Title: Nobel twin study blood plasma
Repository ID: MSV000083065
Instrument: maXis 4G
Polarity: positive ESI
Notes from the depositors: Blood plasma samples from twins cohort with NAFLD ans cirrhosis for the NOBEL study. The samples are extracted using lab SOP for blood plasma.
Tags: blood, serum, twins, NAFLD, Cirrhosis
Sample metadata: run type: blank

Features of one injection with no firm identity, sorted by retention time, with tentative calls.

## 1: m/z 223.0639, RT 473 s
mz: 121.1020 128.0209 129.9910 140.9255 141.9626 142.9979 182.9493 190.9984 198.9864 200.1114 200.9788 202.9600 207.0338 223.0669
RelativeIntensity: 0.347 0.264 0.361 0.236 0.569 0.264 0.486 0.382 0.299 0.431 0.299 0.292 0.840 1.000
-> Unknown.

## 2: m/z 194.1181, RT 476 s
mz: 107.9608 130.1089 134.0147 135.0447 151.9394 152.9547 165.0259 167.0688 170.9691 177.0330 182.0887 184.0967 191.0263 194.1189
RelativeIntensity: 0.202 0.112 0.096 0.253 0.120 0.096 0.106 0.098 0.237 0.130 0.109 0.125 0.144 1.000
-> Best ion formula, uncertain: C11H16NO2+. Some main peaks are unassigned, so the spectrum may be mixed.

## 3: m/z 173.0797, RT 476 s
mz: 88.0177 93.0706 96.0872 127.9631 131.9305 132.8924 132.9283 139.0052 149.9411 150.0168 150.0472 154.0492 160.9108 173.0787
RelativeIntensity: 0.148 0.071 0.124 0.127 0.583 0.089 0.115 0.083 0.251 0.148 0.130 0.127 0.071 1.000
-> Reads as inorganic or metal-containing ion. A better scan would help confirm this. Confidence 0.78.

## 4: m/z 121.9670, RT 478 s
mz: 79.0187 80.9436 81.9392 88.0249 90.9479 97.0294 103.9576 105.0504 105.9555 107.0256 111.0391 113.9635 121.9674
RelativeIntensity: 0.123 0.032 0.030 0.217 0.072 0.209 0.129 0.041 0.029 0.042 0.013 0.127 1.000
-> Reads as inorganic or metal-containing ion. A better scan would help confirm this. Confidence 0.78.

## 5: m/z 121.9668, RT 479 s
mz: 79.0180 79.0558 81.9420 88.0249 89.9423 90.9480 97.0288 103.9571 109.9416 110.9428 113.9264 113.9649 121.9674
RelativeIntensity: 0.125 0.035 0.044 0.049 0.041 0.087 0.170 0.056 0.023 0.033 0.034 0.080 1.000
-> Reads as inorganic or metal-containing ion. Confidence 0.80.

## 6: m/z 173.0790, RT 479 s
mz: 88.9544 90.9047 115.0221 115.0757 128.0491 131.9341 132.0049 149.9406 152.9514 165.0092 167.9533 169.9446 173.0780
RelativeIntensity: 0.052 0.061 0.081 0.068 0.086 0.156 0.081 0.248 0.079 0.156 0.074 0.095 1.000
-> Unknown.

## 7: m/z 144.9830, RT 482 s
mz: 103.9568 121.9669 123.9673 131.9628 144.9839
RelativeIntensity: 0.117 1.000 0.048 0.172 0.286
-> Reads as inorganic or metal-containing ion. A better scan would help confirm this. Confidence 0.61.

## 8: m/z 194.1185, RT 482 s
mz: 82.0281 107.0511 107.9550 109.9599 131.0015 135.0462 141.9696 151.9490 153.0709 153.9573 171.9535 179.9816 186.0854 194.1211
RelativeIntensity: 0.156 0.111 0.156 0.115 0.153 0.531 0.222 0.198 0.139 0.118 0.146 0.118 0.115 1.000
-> Neutral losses: C3H9N to 135.0462.

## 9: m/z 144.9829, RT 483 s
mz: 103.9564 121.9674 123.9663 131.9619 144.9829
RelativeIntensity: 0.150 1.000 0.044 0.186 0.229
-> Reads as inorganic or metal-containing ion. A better scan would help confirm this. Confidence 0.72.

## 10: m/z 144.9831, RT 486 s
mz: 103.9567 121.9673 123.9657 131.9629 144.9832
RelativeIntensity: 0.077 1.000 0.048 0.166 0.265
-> Reads as inorganic or metal-containing ion. Confidence 0.80.

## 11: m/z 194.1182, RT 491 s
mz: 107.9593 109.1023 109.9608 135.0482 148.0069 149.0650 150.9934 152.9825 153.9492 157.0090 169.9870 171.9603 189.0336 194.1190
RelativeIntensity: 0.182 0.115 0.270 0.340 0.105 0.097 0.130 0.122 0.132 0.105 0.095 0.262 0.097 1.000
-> Best ion formula, uncertain: C11H16NO2+. A better scan would help confirm this. Some main peaks are unassigned, so the spectrum may be mixed.

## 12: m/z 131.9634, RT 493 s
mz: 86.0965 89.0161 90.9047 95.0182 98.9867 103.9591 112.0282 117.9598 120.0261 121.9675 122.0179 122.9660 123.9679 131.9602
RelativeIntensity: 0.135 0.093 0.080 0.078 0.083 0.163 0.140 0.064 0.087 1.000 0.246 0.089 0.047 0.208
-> Reads as inorganic or metal-containing ion. Confidence 0.80.

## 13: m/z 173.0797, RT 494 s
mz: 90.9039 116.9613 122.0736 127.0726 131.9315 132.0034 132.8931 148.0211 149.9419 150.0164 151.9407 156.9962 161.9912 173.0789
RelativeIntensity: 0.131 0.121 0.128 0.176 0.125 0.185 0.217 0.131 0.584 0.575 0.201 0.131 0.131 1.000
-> Reads as inorganic or metal-containing ion. A better scan would help confirm this. Confidence 0.76.

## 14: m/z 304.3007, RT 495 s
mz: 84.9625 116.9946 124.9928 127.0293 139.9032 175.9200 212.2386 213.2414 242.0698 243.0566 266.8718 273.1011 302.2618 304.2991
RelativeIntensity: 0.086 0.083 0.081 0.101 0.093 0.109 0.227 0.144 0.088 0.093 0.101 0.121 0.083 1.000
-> Composition C21H38N+; not identified further. A better scan would help confirm this.

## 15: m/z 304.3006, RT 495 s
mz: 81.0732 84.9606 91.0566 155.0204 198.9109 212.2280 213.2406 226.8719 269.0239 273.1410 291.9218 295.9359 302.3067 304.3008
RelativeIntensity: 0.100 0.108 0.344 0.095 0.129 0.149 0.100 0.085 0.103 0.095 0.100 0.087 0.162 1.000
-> Composition C21H38N+; not identified further. A better scan would help confirm this. Some main peaks are unassigned, so the spectrum may be mixed.

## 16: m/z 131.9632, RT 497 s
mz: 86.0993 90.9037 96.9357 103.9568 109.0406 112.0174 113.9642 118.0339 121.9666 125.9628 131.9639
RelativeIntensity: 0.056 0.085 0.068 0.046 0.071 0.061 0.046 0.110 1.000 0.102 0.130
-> Reads as inorganic or metal-containing ion. A better scan would help confirm this. Confidence 0.78.

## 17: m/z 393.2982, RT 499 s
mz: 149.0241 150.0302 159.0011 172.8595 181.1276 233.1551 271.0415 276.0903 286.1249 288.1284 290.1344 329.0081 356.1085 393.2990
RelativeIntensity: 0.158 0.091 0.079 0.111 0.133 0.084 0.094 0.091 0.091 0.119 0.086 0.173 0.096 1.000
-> Best ion formula, uncertain: C22H42NaO4+. Another ion of the same compound would help confirm this.

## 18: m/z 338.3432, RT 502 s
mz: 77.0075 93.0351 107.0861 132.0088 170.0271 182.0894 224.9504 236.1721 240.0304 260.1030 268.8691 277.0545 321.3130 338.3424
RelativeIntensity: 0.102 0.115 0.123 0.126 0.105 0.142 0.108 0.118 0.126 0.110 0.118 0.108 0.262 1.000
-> Best ion formula, uncertain: C22H44NO+. A better scan would help confirm this.

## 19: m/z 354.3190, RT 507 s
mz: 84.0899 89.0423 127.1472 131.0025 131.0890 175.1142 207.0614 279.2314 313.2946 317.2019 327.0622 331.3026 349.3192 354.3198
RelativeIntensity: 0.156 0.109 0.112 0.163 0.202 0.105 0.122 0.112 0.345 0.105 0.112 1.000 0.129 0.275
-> No annotation.

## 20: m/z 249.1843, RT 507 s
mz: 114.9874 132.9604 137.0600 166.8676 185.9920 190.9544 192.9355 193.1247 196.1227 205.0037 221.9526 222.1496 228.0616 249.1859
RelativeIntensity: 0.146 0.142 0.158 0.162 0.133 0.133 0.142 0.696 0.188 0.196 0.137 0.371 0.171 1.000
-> Best ion formula, uncertain: C16H25O2+. A better scan would help confirm this. Some main peaks are unassigned, so the spectrum may be mixed.

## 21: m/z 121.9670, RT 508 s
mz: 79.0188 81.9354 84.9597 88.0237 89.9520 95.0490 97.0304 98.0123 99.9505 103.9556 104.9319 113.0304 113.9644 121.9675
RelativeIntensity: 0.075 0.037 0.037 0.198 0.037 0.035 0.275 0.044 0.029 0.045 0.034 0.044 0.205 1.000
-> Reads as inorganic or metal-containing ion. A better scan would help confirm this. Confidence 0.78.

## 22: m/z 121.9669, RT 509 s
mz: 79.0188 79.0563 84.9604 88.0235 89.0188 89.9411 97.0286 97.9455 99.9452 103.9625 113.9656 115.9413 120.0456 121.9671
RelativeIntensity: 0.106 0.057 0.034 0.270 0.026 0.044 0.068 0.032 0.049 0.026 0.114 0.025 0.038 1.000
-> Reads as inorganic or metal-containing ion. A better scan would help confirm this. Confidence 0.78.

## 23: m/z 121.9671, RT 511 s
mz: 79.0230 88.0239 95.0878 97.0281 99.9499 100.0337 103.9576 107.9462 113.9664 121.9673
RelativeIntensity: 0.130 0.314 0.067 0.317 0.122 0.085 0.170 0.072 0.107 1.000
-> Reads as inorganic or metal-containing ion. A better scan would help confirm this. Confidence 0.78.

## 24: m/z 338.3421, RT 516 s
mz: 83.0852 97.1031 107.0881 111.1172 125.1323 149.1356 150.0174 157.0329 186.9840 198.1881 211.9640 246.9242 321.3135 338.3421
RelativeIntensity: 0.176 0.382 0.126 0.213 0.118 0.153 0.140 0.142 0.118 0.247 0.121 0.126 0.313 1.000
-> Best ion formula, uncertain: C22H44NO+.

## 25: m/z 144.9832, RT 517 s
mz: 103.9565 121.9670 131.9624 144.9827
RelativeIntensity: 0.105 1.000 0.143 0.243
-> Best ion formula, uncertain: C5H2N2NaS+. The call may need more than this one scan. Some main peaks are unassigned, so the spectrum may be mixed.

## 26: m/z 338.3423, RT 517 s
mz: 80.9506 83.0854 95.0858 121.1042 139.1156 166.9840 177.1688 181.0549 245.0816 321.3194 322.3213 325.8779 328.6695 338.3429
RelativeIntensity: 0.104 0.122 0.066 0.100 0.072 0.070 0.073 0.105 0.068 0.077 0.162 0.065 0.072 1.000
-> Best ion formula, uncertain: C22H44NO+.

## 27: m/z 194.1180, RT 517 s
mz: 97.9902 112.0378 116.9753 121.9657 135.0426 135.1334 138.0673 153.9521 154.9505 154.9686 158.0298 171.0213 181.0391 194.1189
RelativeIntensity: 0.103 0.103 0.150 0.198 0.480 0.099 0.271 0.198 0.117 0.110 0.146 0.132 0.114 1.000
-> Best ion formula, uncertain: C11H16NO2+.

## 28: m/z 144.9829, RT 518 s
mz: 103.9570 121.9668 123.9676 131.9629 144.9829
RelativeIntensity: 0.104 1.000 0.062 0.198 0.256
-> Best ion formula, uncertain: C5H2N2NaS+. The call may need more than this one scan. Some main peaks are unassigned, so the spectrum may be mixed.

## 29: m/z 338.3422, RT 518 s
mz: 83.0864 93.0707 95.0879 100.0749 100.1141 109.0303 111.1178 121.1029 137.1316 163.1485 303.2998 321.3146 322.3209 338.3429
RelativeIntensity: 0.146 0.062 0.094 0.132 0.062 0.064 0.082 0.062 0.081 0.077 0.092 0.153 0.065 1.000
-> Probably FA 22:1 amide, C22H43NO, as [M+H]+.
